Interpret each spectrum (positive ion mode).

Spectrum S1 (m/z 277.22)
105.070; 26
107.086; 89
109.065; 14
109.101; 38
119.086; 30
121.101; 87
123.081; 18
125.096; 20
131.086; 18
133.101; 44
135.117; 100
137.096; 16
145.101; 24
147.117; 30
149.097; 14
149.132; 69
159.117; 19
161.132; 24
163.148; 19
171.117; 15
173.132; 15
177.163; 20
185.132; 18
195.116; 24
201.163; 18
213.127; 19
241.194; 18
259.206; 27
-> Unknown. Eluted at 4.2 min.

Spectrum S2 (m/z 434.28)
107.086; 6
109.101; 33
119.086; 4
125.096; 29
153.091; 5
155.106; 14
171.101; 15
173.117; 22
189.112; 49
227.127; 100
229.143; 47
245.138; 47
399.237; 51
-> By mass alone: 173.117 C9H17O3+, 171.101 C9H15O3+, 155.106 C9H15O2+, 125.096 C8H13O+, 109.101 C8H13+. Eluted at 4.2 min.

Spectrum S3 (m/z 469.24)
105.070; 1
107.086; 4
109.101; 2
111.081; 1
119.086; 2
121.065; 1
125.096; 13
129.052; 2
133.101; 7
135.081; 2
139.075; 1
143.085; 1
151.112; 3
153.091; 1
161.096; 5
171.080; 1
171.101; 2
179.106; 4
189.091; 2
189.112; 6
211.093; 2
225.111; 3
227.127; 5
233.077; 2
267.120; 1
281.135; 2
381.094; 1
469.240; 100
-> By mass alone: 171.101 C9H15O3+, 151.112 C10H15O+, 133.101 C10H13+, 125.096 C8H13O+, 107.086 C8H11+. Eluted at 4.2 min.

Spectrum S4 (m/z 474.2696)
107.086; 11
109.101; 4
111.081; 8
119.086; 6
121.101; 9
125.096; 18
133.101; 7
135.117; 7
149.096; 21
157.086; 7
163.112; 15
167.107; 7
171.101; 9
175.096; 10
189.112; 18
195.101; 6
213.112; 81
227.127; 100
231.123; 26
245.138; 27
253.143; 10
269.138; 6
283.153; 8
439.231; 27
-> By mass alone: 163.112 C11H15O+, 149.096 C10H13O+, 125.096 C8H13O+, 111.081 C7H11O+, 107.086 C8H11+. Eluted at 4.1 min.

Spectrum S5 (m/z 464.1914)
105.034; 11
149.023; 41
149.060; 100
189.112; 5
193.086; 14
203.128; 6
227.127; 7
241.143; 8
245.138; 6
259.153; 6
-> No confident match or formula. Eluted at 4.1 min.

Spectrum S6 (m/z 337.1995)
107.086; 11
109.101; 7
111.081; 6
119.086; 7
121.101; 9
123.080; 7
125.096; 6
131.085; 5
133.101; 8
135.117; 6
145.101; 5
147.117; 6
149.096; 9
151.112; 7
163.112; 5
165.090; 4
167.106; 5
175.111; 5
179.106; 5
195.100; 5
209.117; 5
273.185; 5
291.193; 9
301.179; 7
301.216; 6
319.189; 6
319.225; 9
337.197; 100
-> By mass alone: 151.112 C10H15O+, 149.096 C10H13O+, 133.101 C10H13+, 123.080 C8H11O+, 107.086 C8H11+. Eluted at 4.1 min.

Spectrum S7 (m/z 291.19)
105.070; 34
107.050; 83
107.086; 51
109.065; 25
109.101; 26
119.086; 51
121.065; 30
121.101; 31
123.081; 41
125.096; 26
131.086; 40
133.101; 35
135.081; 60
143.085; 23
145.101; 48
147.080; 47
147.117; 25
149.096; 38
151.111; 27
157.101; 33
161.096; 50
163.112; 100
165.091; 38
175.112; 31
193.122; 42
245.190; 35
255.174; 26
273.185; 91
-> By mass alone: 145.101 C11H13+, 133.101 C10H13+, 131.086 C10H11+, 119.086 C9H11+, 107.086 C8H11+. Eluted at 4.2 min.

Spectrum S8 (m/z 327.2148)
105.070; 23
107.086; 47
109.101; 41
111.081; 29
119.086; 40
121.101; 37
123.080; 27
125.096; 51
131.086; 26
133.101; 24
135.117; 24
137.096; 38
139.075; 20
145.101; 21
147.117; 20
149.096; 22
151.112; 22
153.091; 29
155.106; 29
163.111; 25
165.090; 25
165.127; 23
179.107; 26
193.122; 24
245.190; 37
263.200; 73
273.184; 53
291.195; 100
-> By mass alone: 137.096 C9H13O+, 125.096 C8H13O+, 119.086 C9H11+, 109.101 C8H13+, 107.086 C8H11+. Eluted at 4.2 min.

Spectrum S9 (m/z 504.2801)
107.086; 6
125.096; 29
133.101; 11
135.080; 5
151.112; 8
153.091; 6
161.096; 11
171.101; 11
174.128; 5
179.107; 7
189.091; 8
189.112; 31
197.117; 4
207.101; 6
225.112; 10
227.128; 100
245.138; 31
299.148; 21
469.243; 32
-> By mass alone: 171.101 C9H15O3+, 153.091 C9H13O2+, 151.112 C10H15O+, 133.101 C10H13+, 125.096 C8H13O+. Eluted at 4.2 min.

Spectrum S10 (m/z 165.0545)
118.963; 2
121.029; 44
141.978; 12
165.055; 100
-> Unknown. Eluted at 4.1 min.

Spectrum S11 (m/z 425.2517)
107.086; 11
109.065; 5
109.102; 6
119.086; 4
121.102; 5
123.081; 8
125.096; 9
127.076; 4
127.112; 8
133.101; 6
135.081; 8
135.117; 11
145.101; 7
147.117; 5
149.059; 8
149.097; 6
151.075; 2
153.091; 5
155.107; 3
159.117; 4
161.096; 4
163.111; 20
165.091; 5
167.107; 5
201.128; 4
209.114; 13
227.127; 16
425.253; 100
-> By mass alone: 163.111 C11H15O+, 135.117 C10H15+, 127.112 C8H15O+, 125.096 C8H13O+, 107.086 C8H11+. Eluted at 4.1 min.

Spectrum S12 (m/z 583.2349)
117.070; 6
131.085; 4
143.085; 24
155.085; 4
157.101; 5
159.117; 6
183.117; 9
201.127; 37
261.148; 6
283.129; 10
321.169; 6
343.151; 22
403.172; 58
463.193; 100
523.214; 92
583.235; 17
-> By mass alone: 159.117 C12H15+, 157.101 C12H13+, 143.085 C11H11+, 117.070 C9H9+. Eluted at 4.1 min.

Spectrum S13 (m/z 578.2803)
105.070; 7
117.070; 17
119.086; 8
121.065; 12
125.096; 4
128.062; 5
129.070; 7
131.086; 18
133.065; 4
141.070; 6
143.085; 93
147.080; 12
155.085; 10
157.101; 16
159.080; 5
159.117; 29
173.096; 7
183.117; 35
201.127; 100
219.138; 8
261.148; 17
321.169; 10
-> By mass alone: 159.117 C12H15+, 157.101 C12H13+, 143.085 C11H11+, 131.086 C10H11+, 117.070 C9H9+. Eluted at 4.1 min.

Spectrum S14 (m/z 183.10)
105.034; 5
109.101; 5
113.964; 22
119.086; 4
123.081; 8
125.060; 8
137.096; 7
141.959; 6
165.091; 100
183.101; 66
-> By mass alone: 137.096 C9H13O+, 125.060 C7H9O2+, 123.081 C8H11O+, 109.101 C8H13+. Eluted at 4.2 min.

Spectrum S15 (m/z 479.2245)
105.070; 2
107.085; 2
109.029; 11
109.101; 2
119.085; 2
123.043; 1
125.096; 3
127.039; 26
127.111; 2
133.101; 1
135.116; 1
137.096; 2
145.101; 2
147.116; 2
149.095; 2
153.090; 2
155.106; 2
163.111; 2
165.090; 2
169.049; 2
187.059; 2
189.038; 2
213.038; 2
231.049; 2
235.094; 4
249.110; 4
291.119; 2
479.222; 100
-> By mass alone: 127.039 C6H7O3+, 125.096 C8H13O+, 119.085 C9H11+, 109.029 C6H5O2+, 107.085 C8H11+. Eluted at 4.1 min.

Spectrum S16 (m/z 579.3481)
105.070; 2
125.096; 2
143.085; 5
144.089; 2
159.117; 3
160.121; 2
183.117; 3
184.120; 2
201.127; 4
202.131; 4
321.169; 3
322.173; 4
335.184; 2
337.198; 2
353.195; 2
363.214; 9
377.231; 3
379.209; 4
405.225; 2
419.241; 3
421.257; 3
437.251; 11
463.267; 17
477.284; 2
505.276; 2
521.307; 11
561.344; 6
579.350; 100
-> By mass alone: 159.117 C12H15+, 143.085 C11H11+, 125.096 C8H13O+, 105.070 C8H9+. Eluted at 4.2 min.

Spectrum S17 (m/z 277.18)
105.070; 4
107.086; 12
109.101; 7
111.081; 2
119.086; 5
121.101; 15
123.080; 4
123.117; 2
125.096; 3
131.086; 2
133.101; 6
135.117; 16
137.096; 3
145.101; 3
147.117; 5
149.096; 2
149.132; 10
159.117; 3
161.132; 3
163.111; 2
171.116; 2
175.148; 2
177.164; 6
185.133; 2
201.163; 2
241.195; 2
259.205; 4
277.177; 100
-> By mass alone: 149.132 C11H17+, 135.117 C10H15+, 133.101 C10H13+, 109.101 C8H13+, 107.086 C8H11+. Eluted at 4.2 min.

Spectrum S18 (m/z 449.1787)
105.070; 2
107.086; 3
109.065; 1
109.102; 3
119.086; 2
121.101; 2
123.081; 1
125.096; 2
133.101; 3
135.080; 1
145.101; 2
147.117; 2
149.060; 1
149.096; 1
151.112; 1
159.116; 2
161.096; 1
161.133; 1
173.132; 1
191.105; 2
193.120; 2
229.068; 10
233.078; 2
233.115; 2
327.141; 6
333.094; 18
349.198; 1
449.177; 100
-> By mass alone: 159.116 C12H15+, 133.101 C10H13+, 119.086 C9H11+, 109.102 C8H13+, 107.086 C8H11+. Eluted at 4.1 min.

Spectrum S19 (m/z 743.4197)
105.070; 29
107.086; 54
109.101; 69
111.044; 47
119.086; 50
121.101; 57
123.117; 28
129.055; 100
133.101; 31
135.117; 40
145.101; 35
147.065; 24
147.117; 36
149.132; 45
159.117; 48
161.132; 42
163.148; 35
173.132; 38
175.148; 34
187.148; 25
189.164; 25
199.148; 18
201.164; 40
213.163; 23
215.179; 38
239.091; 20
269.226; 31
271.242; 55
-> By mass alone: 159.117 C12H15+, 129.055 C6H9O3+, 119.086 C9H11+, 109.101 C8H13+, 107.086 C8H11+. Eluted at 4.2 min.

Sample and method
The study covers: Homo sapiens, Felis catus
Acquired on: qExactive
Method: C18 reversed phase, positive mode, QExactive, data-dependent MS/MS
Extract: 70% methanol swab extract
Dataset: Fermentation Festival Samples GNPS
